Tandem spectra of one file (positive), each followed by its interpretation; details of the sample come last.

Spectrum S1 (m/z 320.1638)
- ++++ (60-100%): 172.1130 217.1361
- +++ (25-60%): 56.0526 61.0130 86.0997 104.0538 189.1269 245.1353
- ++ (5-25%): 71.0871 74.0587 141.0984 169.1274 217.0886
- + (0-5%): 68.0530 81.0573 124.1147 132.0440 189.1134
Likely formula C13H25N3O4S ([M+H]+, ion C13H26N3O4S+). This scan alone may not settle the call. It comes off at 3.3 min.
Possible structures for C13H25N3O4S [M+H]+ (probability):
  0.17 Met-Leu-Gly, CSCCC(N)C(=O)NC(CC(C)C)C(=O)NCC(=O)O
  0.10 Met-Ile-Gly, CCC(C)C(NC(=O)C(N)CCSC)C(=O)NCC(=O)O
  0.73 something else
Peak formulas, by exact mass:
  m/z 104.0538 C4H10NS+
  m/z 172.1130 C12H14N+
  m/z 189.1269 C11H15N3+•
  m/z 217.1361 C10H21N2OS+

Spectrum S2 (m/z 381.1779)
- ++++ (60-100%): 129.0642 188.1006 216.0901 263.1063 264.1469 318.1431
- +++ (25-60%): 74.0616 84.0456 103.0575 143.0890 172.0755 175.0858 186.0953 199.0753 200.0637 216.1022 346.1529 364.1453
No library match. Formula: undetermined. It comes off at 3.3 min.

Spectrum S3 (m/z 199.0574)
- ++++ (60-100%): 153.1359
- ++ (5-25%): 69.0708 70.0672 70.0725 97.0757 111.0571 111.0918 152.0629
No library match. Formula: undetermined. By mass alone: 69.0708 C5H9+. It comes off at 3.4 min.

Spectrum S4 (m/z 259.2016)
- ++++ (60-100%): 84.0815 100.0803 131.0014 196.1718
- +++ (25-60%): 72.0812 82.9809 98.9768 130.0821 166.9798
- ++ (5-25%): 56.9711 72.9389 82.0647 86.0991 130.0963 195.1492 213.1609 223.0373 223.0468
Tentative composition C13H27N2O3+. This scan alone may not settle the call. Some main peaks are unassigned, so the spectrum may be mixed. It comes off at 3.4 min.

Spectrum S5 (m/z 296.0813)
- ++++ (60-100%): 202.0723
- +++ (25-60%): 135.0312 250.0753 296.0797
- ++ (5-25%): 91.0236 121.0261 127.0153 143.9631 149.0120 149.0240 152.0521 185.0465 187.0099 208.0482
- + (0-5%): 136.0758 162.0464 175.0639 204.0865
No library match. Formula: undetermined. It comes off at 3.4 min.

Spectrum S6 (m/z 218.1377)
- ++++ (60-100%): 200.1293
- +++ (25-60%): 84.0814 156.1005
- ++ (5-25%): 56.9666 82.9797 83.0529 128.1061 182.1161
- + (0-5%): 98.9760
Tentative composition C10H20NO4+. The call may need more than this one scan. It comes off at 3.4 min.
Peak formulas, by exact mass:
  m/z 84.0814 C5H10N+
  m/z 200.1293 C10H18NO3+

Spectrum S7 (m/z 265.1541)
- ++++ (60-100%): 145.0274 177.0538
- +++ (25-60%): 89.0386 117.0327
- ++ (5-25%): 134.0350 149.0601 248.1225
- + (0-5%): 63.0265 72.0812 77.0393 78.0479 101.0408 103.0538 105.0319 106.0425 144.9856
The ion is C14H21N2O3+. This scan alone may not settle the call. It comes off at 3.4 min.

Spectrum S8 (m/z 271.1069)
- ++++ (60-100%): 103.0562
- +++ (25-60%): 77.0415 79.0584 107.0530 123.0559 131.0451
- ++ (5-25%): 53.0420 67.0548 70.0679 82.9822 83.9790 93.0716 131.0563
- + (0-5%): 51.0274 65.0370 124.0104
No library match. Formula: undetermined. By mass alone: 123.0559 C6H7N2O+, 67.0548 C5H7+. It comes off at 3.4 min.

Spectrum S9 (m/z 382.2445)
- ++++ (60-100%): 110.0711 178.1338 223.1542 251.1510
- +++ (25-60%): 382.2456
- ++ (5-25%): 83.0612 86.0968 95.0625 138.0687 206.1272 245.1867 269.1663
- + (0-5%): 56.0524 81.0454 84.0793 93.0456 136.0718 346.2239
Tentatively CCC(C)C(NC(=O)C(NC(=O)C(N)Cc1cnc[nH]1)C(C)CC)C(=O)O or a related isomer (C18H31N5O4, [M+H]+). Likely class: Polypeptides. It comes off at 3.4 min.
Possible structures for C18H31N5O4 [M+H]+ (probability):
  0.16 CC(C)CC(NC(=O)C(CC(C)C)NC(=O)C(N)Cc1cnc[nH]1)C(=O)O
  0.08 CCC(C)C(NC(=O)C(CC(C)C)NC(=O)C(N)Cc1cnc[nH]1)C(=O)O
  0.08 CCC(C)C(NC(=O)C(NC(=O)C(N)Cc1cnc[nH]1)C(C)CC)C(=O)O
  0.06 CCC(C)C(NC(=O)C(N)Cc1cnc[nH]1)C(=O)NC(CC(C)C)C(=O)O
  0.62 something else
Peak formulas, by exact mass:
  m/z 83.0612 C4H7N2+
  m/z 86.0968 C5H12N+
  m/z 93.0456 C5H5N2+
  m/z 110.0711 C5H8N3+
  m/z 178.1338 C10H16N3+
  m/z 245.1867 C12H25N2O3+
  m/z 251.1510 C12H19N4O2+
  m/z 269.1663 C17H21N2O+
  m/z 382.2456 precursor

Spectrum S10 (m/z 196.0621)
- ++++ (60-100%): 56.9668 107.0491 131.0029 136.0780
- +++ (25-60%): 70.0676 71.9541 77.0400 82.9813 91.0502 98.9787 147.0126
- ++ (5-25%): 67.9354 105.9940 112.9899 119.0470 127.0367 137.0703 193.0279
Tentative composition C10H6N5+. Possibly formed in the source. Some main peaks are unassigned, so the spectrum may be mixed. It comes off at 3.4 min.

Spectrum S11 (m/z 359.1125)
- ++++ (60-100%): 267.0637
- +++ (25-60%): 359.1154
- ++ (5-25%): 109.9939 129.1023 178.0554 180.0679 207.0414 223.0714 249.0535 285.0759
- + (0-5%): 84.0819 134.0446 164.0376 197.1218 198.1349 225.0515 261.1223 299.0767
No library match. Formula: undetermined. It comes off at 3.4 min.

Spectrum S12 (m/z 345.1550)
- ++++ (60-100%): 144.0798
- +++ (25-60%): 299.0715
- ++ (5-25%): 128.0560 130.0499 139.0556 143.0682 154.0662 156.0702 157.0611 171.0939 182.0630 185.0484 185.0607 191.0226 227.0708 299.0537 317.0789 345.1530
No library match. Formula: undetermined. By mass alone: 157.0611 C6H9N2O3+, 154.0662 C11H8N+, 130.0499 C5H8NO3+. It comes off at 3.4 min.

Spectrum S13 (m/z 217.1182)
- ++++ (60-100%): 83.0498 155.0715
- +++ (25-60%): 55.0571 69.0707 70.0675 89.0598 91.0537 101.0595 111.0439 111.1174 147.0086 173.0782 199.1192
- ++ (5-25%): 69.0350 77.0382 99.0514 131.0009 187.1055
Tentative composition C9H17N2O4+. The call may need more than this one scan. It comes off at 3.4 min.
Possible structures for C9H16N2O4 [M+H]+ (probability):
  0.45 prolylthreonine, CC(O)C(NC(=O)C1CCCN1)C(=O)O
  0.55 something else
Peak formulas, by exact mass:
  m/z 69.0707 C5H9+
  m/z 77.0382 C6H5+
  m/z 83.0498 C5H7O+
  m/z 89.0598 C4H9O2+
  m/z 91.0537 C7H7+
  m/z 101.0595 C5H9O2+
  m/z 111.0439 C6H7O2+
  m/z 111.1174 C8H15+
  m/z 155.0715 C8H11O3+

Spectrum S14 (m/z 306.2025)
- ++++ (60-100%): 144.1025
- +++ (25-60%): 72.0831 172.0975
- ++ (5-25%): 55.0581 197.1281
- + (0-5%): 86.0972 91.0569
Tentative composition C13H28N3O5+. Likely class: Carboxylic acids and derivatives. It comes off at 3.5 min.
Peak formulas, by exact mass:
  m/z 144.1025 C7H14NO2+
  m/z 172.0975 C8H14NO3+
  m/z 197.1281 C10H17N2O2+

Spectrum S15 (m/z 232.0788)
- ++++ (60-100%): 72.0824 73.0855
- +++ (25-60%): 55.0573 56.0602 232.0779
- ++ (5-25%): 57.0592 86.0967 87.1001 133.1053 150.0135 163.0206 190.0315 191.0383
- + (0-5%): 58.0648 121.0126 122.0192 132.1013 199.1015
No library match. Formula: undetermined. Precursor loses C3H6 to 190.0315. It comes off at 3.5 min.

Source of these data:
Source given for the study: vinegar
Acquired on: Agilent 5977B,  TripleTOF5600
Material: commercial vinegar
Study: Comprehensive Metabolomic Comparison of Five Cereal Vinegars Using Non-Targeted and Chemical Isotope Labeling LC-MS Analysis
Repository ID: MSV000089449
